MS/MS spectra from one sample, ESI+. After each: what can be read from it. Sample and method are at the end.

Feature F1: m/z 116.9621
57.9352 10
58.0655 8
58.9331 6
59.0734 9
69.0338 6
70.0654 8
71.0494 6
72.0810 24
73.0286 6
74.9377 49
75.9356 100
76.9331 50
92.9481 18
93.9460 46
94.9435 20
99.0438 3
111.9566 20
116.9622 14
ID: Reads as inorganic or metal-containing ion. Retention 18 s.

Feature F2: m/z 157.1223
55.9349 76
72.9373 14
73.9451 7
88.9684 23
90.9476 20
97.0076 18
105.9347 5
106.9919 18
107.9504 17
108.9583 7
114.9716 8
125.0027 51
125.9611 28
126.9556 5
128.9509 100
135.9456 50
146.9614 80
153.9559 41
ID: Likely formula C9H16O2 ([M+H]+, ion C9H17O2+). Much of the strong signal is not assigned to this ion. Retention 4 s.

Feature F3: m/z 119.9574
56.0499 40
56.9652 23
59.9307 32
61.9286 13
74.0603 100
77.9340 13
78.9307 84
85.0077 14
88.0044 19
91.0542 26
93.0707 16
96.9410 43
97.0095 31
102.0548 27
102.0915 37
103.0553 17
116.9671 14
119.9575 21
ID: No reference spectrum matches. No formula scored well. Retention 18 s.

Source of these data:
Acquired on: Q-Exactive
Sample: method: C18 reversed-phase, positive mode, Q-Exactive; run type: blank
Study: Mouse Blood Metabolites
MassIVE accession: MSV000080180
